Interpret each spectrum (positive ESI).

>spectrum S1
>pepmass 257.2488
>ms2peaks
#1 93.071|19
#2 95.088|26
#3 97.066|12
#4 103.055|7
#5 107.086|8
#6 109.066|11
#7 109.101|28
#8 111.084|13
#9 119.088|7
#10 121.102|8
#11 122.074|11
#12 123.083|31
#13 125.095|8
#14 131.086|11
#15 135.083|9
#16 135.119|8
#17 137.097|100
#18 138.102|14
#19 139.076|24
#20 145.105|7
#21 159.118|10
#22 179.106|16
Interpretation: Likely formula C16H32O2 ([M+H]+, ion C16H33O2+). RT = 529 s

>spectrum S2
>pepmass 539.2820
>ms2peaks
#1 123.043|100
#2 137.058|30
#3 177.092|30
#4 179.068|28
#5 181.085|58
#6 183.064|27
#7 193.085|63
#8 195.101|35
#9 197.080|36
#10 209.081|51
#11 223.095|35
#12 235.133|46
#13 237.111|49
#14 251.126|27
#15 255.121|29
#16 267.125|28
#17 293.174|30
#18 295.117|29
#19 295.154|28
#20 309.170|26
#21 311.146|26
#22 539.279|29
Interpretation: Formula candidates: C27H43N2O7S+ (100% of fragment height). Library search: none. RT = 769 s

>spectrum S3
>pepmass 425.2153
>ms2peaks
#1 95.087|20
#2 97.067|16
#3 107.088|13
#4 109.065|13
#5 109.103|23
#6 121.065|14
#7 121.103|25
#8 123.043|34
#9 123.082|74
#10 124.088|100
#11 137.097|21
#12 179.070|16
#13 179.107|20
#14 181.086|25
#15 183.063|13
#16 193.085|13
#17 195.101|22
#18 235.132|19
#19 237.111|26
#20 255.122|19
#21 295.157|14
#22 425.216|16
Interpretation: Fragments with one fitting formula: 109.103 C8H13+, 107.088 C8H11+. No formula scored well. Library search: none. RT = 679 s

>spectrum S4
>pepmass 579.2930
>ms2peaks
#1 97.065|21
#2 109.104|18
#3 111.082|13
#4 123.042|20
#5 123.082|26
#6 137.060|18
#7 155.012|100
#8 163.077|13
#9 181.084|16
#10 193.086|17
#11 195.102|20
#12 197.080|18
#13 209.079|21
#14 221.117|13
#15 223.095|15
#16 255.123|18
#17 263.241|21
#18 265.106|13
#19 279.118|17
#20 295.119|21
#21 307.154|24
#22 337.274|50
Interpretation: Fragments with one fitting formula: 109.104 C8H13+. No formula scored well. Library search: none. RT = 395 s

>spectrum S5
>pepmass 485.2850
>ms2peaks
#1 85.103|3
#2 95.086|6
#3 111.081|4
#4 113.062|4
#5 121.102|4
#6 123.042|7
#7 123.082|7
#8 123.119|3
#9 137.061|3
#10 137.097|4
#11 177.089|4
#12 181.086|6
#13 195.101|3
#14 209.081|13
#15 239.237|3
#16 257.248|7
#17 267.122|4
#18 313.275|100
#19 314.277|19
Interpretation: Tentatively the lipid LPG 16:0 (C22H45O9P, [M+H]+). This scan alone may not settle the call. Estimated probability 0.66. RT = 420 s.
Assigned peaks: 95.086 = C7H11+ | 111.081 = C7H11O+ | 137.097 = C9H13O+ | 181.086 = C10H13O3+ | 257.248 = C16H33O2+ | 313.275 = C19H37O3+

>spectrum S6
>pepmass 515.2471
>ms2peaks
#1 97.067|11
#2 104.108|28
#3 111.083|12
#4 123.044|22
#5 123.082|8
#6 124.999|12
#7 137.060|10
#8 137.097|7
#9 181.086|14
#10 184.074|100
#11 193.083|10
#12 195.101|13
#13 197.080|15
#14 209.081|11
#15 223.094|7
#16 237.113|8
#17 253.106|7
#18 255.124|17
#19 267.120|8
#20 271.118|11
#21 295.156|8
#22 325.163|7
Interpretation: Fragments with one fitting formula: 104.108 C5H14NO+. No formula scored well. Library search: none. RT = 411 s

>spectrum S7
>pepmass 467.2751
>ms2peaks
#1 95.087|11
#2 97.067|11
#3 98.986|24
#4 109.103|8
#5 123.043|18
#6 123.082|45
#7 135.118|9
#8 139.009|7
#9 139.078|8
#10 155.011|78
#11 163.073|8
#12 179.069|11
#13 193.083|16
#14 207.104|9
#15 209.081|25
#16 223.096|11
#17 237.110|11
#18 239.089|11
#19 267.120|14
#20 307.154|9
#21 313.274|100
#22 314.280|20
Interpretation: Tentative composition C22H44O8P+. Another ion of the same compound would help confirm this. Estimated probability 0.65. RT = 426 s.
Assigned peaks: 95.087 = C7H11+ | 97.067 = C6H9O+ | 98.986 = H4O4P+ | 109.103 = C8H13+ | 135.118 = C10H15+ | 139.078 = C8H11O2+ | 155.011 = C3H8O5P+ | 207.104 = C12H15O3+ | 313.274 = C19H37O3+

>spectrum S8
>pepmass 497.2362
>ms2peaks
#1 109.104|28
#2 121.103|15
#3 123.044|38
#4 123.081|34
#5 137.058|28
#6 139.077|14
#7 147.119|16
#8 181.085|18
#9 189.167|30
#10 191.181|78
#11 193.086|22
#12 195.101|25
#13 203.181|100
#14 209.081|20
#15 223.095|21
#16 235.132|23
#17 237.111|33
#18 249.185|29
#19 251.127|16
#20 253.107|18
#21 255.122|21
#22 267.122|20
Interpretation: Fragments with one fitting formula: 121.103 C9H13+, 109.104 C8H13+. No formula scored well. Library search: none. RT = 544 s

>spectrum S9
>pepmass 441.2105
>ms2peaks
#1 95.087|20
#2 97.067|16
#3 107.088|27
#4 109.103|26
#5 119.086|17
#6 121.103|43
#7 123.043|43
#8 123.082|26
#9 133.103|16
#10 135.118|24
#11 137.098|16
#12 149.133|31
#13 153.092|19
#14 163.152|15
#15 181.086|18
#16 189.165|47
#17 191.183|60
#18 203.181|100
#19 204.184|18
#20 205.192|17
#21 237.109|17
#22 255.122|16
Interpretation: Fragments with one fitting formula: 163.152 C12H19+, 121.103 C9H13+, 109.103 C8H13+, 107.088 C8H11+, 95.087 C7H11+. Formula candidates: C17H33N2O11+ (100% of fragment height). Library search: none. RT = 498 s

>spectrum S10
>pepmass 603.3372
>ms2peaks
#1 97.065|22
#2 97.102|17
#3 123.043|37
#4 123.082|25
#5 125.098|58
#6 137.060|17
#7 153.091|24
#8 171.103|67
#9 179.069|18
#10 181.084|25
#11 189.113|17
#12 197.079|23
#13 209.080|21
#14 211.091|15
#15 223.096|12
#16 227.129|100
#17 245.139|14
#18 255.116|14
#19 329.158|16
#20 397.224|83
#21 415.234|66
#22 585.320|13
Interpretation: Fragments with one fitting formula: 97.102 C7H13+. No formula scored well. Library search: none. RT = 378 s

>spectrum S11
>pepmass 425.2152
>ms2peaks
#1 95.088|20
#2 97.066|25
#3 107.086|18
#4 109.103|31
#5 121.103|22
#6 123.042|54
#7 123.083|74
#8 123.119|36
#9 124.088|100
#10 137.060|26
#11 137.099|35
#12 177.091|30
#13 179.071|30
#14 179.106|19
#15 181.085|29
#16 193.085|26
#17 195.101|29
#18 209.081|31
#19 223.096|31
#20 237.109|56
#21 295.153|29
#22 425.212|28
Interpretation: Fragments with one fitting formula: 137.099 C9H13O+, 123.119 C9H15+, 95.088 C7H11+. Formula candidates: C17H33N2O10+ (100% of fragment height). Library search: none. RT = 648 s

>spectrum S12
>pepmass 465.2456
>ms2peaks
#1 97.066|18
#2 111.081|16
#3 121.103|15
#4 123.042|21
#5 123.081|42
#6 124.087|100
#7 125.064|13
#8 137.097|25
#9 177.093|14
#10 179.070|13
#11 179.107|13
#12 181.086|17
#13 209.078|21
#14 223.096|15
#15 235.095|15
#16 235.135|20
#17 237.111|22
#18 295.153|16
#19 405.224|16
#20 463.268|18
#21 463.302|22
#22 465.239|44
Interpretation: Neutral losses: C2H4O2 to 405.224. Fragments with one fitting formula: 121.103 C9H13+. No formula scored well. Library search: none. RT = 723 s

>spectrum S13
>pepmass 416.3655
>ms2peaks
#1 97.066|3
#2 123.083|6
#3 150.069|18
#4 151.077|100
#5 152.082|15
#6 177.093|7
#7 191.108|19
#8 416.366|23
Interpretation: Formula candidates: C26H46N3O+ (88% of fragment height). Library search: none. RT = 641 s

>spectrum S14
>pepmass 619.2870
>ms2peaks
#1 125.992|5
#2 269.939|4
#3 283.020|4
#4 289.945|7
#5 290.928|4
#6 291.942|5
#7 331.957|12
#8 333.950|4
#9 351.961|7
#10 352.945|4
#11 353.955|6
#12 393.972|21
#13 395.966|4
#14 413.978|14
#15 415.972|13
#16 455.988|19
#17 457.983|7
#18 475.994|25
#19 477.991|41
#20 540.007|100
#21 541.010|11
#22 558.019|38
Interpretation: Ion formula C27H49NaO12P+; adduct and structure open. Another ion of the same compound would help confirm this. Some main peaks are unassigned, so the spectrum may be mixed. RT = 395 s

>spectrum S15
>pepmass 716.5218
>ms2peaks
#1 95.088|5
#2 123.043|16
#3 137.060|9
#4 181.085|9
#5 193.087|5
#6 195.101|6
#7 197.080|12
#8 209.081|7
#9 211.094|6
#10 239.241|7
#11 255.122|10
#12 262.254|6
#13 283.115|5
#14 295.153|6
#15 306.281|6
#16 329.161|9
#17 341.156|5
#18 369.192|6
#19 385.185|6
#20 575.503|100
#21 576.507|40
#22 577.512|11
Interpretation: Likely formula C39H74NO8P ([M+H]+, ion C39H75NO8P+). Likely class: Glycerophospholipids. Estimated probability 0.79. RT = 587 s.
Assigned peaks: 95.088 = C7H11+ | 193.087 = C11H13O3+ | 239.241 = C16H31O+ | 262.254 = C18H32N+ | 295.153 = C23H19+ | 306.281 = C20H36NO+

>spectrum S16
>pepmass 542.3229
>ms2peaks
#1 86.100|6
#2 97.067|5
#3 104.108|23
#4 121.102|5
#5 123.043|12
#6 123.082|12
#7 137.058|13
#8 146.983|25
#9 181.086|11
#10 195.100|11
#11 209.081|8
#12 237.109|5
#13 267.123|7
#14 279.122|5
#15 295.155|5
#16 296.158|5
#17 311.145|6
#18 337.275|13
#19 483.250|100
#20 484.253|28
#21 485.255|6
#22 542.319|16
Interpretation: Tentatively the lipid LPC 18:2 (C26H50NO7P, [M+Na]+). Estimated probability 0.56. RT = 408 s.
Assigned peaks: 97.067 = C6H9O+ | 104.108 = C5H14NO+ | 121.102 = C9H13+ | 146.983 = C2H5NaO4P+ | 311.145 = C14H25NaO4P+ | 483.250 = C23H41NaO7P+ (loss of C3H9N)

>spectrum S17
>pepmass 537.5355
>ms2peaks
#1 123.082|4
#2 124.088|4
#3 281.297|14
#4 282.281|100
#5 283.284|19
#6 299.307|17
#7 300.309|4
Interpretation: Tentatively N-[2-(hexadecanoylamino)ethyl]hexadecanamide, CCCCCCCCCCCCCCCC(=O)NCCNC(=O)CCCCCCCCCCCCCCC or a related isomer (C34H68N2O2, [M+H]+). Estimated probability 0.67. RT = 703 s.
Possible structures for C34H68N2O2 [M+H]+ (probability): N-[2-(hexadecanoylamino)ethyl]hexadecanamide, CCCCCCCCCCCCCCCC(=O)NCCNC(=O)CCCCCCCCCCCCCCC 0.67 | none of these 0.33
Assigned peaks: 281.297 = C18H37N2+ | 282.281 = C18H36NO+ | 299.307 = C18H39N2O+

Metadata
Source: Vigna unguiculata
Instrument: maXis
This injection: strain: TUKARA; extract: methanol
Study: legume consumption untargeted MS data
